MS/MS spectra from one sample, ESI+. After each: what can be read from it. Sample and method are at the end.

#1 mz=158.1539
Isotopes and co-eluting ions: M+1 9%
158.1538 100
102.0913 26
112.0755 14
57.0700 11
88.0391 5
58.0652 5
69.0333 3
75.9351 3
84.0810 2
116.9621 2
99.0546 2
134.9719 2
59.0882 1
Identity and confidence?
Ion C9H20NO+, likely [M+H]+ of C9H19NO; structure open. tR 21.6 min. Energy setting: 40.
Peak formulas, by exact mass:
158.1538 = precursor
102.0913 = C5H12NO+
84.0810 = C5H10N+
69.0333 = C4H5O+
58.0652 = C3H8N+
57.0700 = C4H9+

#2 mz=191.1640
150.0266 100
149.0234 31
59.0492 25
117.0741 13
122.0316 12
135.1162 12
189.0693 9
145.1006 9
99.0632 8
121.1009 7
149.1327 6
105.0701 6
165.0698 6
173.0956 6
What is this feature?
Best ion formula, uncertain: C10H23O3+. This spectrum alone may not be enough to confirm it. The spectrum may be mixed. tR 21.7 min. Energy setting: 40.

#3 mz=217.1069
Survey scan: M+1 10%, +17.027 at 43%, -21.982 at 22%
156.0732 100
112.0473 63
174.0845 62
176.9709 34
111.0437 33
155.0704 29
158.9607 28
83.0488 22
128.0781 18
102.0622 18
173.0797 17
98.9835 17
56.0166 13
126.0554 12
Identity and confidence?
The ion is C10H17O5+. Another ion of the same compound would help confirm this. Some main peaks are unassigned, so the spectrum may be mixed. tR 21.5 min. Energy setting: 40.

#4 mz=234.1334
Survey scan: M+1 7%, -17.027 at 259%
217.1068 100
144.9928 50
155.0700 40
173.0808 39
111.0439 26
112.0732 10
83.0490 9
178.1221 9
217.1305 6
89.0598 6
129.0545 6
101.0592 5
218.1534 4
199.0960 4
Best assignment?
[M+NH4]+ of C10H16O5; probably Lactone G (AA-DEG), O=C1CCCCC(=O)OCCOCCO1 or a near isomer. tR 21.8 min. Energy setting: 40.
Peak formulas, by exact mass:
217.1068 = C10H17O5+
199.0960 = C10H15O4+
173.0808 = C8H13O4+
155.0700 = C8H11O3+
129.0545 = C6H9O3+
111.0439 = C6H7O2+
101.0592 = C5H9O2+
89.0598 = C4H9O2+
83.0490 = C5H7O+
Possible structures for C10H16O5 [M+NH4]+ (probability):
43% Lactone G (AA-DEG), O=C1CCCCC(=O)OCCOCCO1
57% not listed

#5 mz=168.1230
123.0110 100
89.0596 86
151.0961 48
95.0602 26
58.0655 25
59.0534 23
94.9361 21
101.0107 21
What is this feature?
The ion is C6H18NO4+. The spectrum may be mixed. tR 21.6 min. Energy setting: 40.

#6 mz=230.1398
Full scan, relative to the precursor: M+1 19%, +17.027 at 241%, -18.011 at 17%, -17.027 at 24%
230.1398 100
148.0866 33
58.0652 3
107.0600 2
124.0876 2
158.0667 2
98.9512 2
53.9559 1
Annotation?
Ion C12H16N5+, likely [M+H]+ of C12H15N5; structure open. tR 21.7 min. Energy setting: 40.
Peak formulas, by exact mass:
230.1398 = precursor
148.0866 = C8H10N3+
124.0876 = C6H10N3+
107.0600 = C6H7N2+
58.0652 = C3H8N+
Possible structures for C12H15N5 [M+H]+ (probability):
6% Cc1cc(Nc2nc(C)cc(C)n2)nc(C)n1 (in silico)
5% Cc1cc(C)nc(Nc2nc(C)cc(C)n2)n1
4% Cc1cc(Nc2cc(C)nc(C)n2)nc(C)n1
85% not listed

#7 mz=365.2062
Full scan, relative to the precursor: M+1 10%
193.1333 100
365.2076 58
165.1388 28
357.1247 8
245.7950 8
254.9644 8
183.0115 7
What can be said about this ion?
By mass alone: 165.1388 C10H17N2+. Formula candidates: C19H29N2O5+ 0.10. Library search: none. tR 21.5 min. Energy setting: 40.

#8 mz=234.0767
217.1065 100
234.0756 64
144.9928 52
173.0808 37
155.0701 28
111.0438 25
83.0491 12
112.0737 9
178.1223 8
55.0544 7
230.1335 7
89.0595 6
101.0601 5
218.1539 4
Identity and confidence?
Best ion formula, uncertain: C7H17NNaO4S+. The spectrum may be mixed. tR 21.8 min. Energy setting: 40.

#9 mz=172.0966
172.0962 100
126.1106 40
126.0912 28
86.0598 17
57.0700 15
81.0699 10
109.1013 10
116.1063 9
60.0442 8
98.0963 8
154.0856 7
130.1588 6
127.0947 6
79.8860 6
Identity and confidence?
The ion is C8H14NO3+. The spectrum may be mixed. tR 21.6 min. Energy setting: 40.
Peak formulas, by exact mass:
172.0962 = precursor
154.0856 = C8H12NO2+
126.0912 = C7H12NO+
116.1063 = C6H14NO+
98.0963 = C6H12N+
86.0598 = C4H8NO+
81.0699 = C6H9+
60.0442 = C2H6NO+
57.0700 = C4H9+

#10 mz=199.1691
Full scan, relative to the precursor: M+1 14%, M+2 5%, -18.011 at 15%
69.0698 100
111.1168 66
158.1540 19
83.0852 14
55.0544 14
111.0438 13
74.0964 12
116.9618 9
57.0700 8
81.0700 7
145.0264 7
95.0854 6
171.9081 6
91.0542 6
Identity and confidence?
Ion C12H23O2+, likely [M+H]+ of C12H22O2; structure open. tR 21.8 min. Energy setting: 40.
Peak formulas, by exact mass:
111.1168 = C8H15+
95.0854 = C7H11+
91.0542 = C7H7+
83.0852 = C6H11+
81.0700 = C6H9+
69.0698 = C5H9+
57.0700 = C4H9+
55.0544 = C4H7+

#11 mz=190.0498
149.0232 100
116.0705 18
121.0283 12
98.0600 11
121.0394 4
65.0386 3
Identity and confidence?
Best ion formula, uncertain: C10H8NO3+. The spectrum may be mixed. tR 21.6 min. Energy setting: 40.
Peak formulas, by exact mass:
149.0232 = C8H5O3+
121.0283 = C7H5O2+

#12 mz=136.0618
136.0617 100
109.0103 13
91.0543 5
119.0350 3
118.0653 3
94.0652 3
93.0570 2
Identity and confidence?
The ion is C5H6N5+. This scan alone may not settle the call. The spectrum may be mixed. tR 21.5 min. Energy setting: 40.

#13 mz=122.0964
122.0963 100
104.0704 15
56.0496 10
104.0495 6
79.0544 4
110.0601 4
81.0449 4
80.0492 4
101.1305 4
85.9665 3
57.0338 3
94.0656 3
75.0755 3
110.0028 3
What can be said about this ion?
The ion is C8H12N+. Another ion of the same compound would help confirm this. The spectrum may be mixed. tR 21.5 min. Energy setting: 40.

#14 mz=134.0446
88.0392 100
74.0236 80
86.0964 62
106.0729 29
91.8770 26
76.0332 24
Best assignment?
Tentatively Aspartic acid, NC(CC(=O)O)C(=O)O (C4H7NO4, [M+H]+). This spectrum alone may not be enough to confirm it. tR 21.7 min. Energy setting: 40.
Peak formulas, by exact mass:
88.0392 = C3H6NO2+
74.0236 = C2H4NO2+
Possible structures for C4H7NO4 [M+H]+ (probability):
67% Aspartic acid, NC(CC(=O)O)C(=O)O
33% not listed

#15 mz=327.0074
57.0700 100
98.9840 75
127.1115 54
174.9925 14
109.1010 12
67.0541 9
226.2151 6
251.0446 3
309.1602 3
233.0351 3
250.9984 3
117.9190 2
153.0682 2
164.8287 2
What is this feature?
Best ion formula, uncertain: C9H19Cl3O4P+. The spectrum may be mixed. tR 21.8 min. Energy setting: 40.
Peak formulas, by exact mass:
127.1115 = C8H15O+
109.1010 = C8H13+
67.0541 = C5H7+
57.0700 = C4H9+

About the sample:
MS platform: Thermo Q Exactive HF-X Orbitrap
This injection: run type: pooled QC; method: data-dependent MS/MS, positive mode; material: Brain; chromatography: HILIC; SeQuant ZIC- pHILIC (150 x 2.1mm,5um)
Title: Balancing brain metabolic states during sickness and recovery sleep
